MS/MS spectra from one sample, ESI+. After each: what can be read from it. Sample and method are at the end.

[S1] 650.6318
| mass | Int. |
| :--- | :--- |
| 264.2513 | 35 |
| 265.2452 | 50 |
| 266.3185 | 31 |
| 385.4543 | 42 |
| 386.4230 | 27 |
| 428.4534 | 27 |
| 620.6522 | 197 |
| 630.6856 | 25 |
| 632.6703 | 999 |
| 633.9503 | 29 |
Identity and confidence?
Reads as inorganic or metal-containing ion. A better scan would help confirm this. tR 62.9 min.

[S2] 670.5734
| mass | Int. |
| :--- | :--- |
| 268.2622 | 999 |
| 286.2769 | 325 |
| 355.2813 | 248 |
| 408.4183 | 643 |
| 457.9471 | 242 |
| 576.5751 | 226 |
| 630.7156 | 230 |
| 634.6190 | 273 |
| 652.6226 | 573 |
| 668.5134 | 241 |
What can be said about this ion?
Best ion formula, uncertain: C43H76NO4+. tR 63.0 min.

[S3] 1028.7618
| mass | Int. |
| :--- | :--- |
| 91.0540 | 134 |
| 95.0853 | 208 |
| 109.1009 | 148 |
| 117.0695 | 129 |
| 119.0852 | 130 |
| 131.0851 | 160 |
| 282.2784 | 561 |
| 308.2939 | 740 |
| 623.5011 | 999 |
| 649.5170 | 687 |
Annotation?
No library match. Formula: undetermined. Fragments with one fitting formula: 131.0851 C10H11+, 119.0852 C9H11+, 117.0695 C9H9+, 109.1009 C8H13+, 95.0853 C7H11+, 91.0540 C7H7+. tR 63.0 min.

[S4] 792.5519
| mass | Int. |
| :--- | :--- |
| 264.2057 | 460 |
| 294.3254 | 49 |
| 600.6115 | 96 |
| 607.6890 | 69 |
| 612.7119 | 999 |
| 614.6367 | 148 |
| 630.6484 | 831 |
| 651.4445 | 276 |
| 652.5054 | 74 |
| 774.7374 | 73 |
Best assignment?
Composition C45H79NO8P+; not identified further. A better scan would help confirm this. Some main peaks are unassigned, so the spectrum may be mixed. tR 63.1 min.

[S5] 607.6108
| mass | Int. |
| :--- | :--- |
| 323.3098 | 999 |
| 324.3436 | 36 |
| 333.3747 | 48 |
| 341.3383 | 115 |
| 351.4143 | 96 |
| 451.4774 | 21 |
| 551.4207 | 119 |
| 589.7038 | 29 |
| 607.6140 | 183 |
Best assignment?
Composition C39H79N2O2+; not identified further. A better scan would help confirm this. Some main peaks are unassigned, so the spectrum may be mixed. tR 63.2 min.

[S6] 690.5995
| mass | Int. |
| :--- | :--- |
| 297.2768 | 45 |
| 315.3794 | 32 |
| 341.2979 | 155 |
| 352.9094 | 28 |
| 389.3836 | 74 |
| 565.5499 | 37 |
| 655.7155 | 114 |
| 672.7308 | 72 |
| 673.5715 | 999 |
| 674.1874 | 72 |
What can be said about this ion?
Best ion formula, uncertain: C43H80NO5+. tR 63.2 min.
Assigned peaks: 297.2768 = C19H37O2+; 673.5715 = C43H77O5+

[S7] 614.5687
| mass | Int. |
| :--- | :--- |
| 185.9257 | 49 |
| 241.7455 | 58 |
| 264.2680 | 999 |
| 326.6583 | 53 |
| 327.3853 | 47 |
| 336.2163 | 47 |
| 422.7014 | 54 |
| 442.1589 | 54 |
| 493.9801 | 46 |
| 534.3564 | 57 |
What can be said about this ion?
Best ion formula, uncertain: C37H76NO5+. tR 63.2 min.
Assigned peaks: 264.2680 = C18H34N+

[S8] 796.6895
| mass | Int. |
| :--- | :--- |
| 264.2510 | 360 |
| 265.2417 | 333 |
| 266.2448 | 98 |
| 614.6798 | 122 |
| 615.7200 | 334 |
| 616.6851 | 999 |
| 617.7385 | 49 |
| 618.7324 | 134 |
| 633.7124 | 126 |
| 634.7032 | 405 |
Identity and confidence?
Best ion formula, uncertain: C48H92NO7+. The selected precursor is its M+2 isotope peak. tR 63.4 min.

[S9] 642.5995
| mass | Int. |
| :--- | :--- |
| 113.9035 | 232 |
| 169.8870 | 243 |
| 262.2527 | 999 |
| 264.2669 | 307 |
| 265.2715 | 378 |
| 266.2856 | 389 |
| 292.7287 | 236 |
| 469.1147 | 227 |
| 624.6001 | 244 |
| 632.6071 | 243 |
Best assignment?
Tentatively the lipid Cer 39:0;O4 (C39H79NO5, [M+H]+). tR 63.4 min.

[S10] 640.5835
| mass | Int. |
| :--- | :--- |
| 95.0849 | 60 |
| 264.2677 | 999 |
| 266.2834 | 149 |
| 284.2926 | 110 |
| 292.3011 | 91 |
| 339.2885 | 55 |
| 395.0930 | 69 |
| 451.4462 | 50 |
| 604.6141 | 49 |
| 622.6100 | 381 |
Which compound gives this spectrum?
Best ion formula, uncertain: C39H78NO5+. A better scan would help confirm this. tR 63.4 min.
Assigned peaks: 95.0849 = C7H11+; 264.2677 = C18H34N+; 266.2834 = C18H36N+; 339.2885 = C21H39O3+

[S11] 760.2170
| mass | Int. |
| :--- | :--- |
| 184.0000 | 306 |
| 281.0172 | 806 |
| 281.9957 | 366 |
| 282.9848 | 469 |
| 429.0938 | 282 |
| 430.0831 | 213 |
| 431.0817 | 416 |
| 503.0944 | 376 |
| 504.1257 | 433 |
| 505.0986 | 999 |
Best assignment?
Reads as siloxane background ion. A better scan would help confirm this. tR 63.5 min.

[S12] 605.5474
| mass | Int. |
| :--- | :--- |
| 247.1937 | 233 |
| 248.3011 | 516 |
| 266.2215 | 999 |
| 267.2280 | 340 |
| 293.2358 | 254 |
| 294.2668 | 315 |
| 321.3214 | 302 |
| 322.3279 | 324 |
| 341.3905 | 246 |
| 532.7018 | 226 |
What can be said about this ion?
Best ion formula, uncertain: C39H73O4+. Some main peaks are unassigned, so the spectrum may be mixed. tR 63.6 min.

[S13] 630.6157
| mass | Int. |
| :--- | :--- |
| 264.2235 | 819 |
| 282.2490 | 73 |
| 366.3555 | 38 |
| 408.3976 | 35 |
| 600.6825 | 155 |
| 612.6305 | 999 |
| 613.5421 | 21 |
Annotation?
Composition C42H80NO2+; not identified further. A better scan would help confirm this. Some main peaks are unassigned, so the spectrum may be mixed. tR 63.7 min.

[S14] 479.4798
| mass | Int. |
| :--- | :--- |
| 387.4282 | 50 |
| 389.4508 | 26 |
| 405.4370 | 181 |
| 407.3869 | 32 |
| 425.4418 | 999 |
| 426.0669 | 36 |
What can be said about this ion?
Best ion formula, uncertain: C32H63O2+. A better scan would help confirm this. tR 63.8 min.

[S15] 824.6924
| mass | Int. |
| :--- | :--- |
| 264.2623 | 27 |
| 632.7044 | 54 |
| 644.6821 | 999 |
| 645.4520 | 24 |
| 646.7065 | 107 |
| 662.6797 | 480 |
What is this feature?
[M+H]+ of HexCer 43:2;O2, C49H93NO8. A better scan would help confirm this. tR 63.8 min.
Assigned peaks: 632.7044 = C44H90N+; 662.6797 = C44H88NO2+

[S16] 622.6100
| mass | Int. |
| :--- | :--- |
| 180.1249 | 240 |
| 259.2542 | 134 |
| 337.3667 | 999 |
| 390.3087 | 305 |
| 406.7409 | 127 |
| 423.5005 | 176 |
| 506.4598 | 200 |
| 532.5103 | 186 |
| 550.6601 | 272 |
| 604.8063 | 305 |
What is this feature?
Best ion formula, uncertain: C40H80NO3+. A better scan would help confirm this. Some main peaks are unassigned, so the spectrum may be mixed. tR 63.8 min.

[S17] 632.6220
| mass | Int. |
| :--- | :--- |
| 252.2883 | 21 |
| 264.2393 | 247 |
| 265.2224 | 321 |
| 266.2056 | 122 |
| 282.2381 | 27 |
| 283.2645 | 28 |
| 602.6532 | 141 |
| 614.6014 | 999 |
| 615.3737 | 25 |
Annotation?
Tentatively the lipid Cer 42:2;O2 (C42H81NO3, [M+H-H2O]+). The selected precursor is its M+2 isotope peak. tR 63.8 min.

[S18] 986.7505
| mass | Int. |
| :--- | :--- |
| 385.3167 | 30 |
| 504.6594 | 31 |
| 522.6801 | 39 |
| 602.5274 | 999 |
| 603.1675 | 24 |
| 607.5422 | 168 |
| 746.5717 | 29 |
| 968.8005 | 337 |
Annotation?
Best ion formula, uncertain: C59H105NO8P+. A better scan would help confirm this. tR 63.9 min.

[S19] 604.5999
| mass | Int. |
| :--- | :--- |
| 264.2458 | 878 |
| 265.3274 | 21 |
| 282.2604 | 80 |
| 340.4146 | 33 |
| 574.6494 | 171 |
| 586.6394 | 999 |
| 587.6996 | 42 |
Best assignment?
Composition C40H78NO2+; not identified further. A better scan would help confirm this. Some main peaks are unassigned, so the spectrum may be mixed. tR 64.0 min.

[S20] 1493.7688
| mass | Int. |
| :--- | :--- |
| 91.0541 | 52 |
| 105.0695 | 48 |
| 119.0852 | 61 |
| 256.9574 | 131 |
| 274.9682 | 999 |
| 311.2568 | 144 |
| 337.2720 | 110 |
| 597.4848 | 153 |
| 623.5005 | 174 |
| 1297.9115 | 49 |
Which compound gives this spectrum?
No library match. Formula: undetermined. Fragments with one fitting formula: 119.0852 C9H11+, 91.0541 C7H7+. tR 64.3 min.

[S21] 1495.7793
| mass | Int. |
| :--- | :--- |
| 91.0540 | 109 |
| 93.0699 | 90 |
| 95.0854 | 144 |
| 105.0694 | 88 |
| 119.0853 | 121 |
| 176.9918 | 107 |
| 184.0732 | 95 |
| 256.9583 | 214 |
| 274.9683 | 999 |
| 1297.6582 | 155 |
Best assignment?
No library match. Formula: undetermined. Fragments with one fitting formula: 119.0853 C9H11+, 105.0694 C8H9+, 95.0854 C7H11+, 93.0699 C7H9+, 91.0540 C7H7+. tR 64.3 min.

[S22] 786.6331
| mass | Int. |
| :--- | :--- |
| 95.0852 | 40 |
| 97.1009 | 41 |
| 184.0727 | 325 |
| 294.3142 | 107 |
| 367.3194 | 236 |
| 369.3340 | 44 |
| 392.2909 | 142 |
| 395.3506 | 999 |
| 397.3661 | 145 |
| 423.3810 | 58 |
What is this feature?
Tentatively the lipid PE O-40:2 (C45H88NO7P, [M+H]+). tR 64.6 min.
Assigned peaks: 95.0852 = C7H11+; 97.1009 = C7H13+; 184.0727 = C5H15NO4P+; 294.3142 = C20H40N+; 367.3194 = C23H43O3+; 369.3340 = C23H45O3+; 392.2909 = C20H43NO4P+; 395.3506 = C25H47O3+; 397.3661 = C25H49O3+; 423.3810 = C27H51O3+

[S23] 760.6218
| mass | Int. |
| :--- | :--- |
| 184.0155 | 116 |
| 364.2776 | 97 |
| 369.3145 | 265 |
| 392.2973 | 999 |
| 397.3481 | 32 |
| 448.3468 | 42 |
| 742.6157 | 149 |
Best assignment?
Composition C43H87NO7P+; not identified further. A better scan would help confirm this. tR 64.6 min.

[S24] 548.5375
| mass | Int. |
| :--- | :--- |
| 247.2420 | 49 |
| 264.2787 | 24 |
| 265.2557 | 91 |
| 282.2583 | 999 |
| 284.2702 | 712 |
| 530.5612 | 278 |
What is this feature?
Composition C36H70NO2+; not identified further. A better scan would help confirm this. Some main peaks are unassigned, so the spectrum may be mixed. tR 64.6 min.

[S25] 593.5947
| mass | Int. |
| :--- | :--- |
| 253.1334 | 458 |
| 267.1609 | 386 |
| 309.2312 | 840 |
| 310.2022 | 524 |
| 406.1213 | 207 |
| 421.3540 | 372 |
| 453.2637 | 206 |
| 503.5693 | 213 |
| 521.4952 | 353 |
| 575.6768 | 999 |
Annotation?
Composition C38H77N2O2+; not identified further. A better scan would help confirm this. tR 64.6 min.

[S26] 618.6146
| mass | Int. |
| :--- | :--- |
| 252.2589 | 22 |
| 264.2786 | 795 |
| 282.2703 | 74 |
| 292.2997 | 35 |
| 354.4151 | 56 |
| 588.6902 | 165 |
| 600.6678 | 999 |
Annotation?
Composition C41H80NO2+; not identified further. A better scan would help confirm this. Some main peaks are unassigned, so the spectrum may be mixed. tR 64.8 min.

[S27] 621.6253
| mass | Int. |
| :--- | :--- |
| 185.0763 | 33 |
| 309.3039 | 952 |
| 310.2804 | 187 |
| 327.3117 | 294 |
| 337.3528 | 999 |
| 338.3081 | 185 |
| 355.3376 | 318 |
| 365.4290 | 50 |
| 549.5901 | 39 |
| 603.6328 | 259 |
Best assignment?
Composition C40H81N2O2+; not identified further. A better scan would help confirm this. Some main peaks are unassigned, so the spectrum may be mixed. tR 64.9 min.

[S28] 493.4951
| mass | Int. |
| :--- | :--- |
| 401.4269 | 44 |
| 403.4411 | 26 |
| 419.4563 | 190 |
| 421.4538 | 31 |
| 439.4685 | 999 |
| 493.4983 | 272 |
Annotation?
Best ion formula, uncertain: C33H65O2+. This ion alone may not settle the call. tR 64.9 min.

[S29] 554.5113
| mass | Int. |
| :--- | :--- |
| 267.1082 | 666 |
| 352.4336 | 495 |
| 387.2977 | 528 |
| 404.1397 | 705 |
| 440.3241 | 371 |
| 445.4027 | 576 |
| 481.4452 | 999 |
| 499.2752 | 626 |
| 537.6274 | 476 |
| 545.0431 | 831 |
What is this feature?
Composition C34H68NO4+; not identified further. A better scan would help confirm this. tR 65.0 min.

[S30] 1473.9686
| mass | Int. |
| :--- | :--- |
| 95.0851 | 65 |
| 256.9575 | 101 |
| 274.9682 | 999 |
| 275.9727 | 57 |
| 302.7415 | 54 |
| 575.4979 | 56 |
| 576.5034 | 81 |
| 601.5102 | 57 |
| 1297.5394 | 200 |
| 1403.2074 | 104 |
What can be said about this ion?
Tentatively the lipid CL 72:7 (C81H144O17P2, [M+Na]+). A better scan would help confirm this. tR 65.0 min.
Assigned peaks: 95.0851 = C7H11+; 256.9575 = C3H8NaO8P2+; 274.9682 = C3H10NaO9P2+

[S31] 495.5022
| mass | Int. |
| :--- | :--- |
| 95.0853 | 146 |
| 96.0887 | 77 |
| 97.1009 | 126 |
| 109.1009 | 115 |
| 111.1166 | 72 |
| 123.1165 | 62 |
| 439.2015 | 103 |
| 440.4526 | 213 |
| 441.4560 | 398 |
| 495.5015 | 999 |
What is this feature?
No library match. Formula: undetermined. Fragments with one fitting formula: 123.1165 C9H15+, 111.1166 C8H15+, 109.1009 C8H13+, 97.1009 C7H13+, 95.0853 C7H11+. tR 65.0 min.

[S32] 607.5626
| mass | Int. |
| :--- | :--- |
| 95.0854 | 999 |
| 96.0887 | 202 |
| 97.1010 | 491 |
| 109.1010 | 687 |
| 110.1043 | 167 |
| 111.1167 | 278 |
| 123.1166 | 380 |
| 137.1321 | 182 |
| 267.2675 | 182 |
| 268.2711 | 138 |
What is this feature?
Composition C39H75O4+; not identified further. tR 65.2 min.
Assigned peaks: 95.0854 = C7H11+; 97.1010 = C7H13+; 109.1010 = C8H13+; 111.1167 = C8H15+; 123.1166 = C9H15+; 137.1321 = C10H17+; 267.2675 = C18H35O+

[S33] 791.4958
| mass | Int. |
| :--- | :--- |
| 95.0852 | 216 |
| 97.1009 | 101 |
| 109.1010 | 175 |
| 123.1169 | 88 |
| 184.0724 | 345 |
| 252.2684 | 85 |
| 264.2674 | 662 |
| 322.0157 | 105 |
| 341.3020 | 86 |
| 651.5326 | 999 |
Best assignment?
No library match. Formula: undetermined. Fragments with one fitting formula: 123.1169 C9H15+, 109.1010 C8H13+, 97.1009 C7H13+, 95.0852 C7H11+. tR 65.3 min.

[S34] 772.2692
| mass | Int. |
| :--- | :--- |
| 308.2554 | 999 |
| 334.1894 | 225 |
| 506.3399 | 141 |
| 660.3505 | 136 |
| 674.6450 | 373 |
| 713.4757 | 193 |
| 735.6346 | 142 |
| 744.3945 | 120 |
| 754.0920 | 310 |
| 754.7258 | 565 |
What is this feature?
Reads as siloxane background ion. A better scan would help confirm this. tR 65.5 min.

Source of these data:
Organism: Mus musculus
Instrument: LTQ Orbitrap Velos
Run details: material: brain cortex; treatment: West Nile virus E218A mutant; strain: C57BL/6J; time: 1 days; method: LC-MS/MS lipidomics, positive mode, C18 150 mm; extract: MPLEx chloroform/methanol, lipid phase
Data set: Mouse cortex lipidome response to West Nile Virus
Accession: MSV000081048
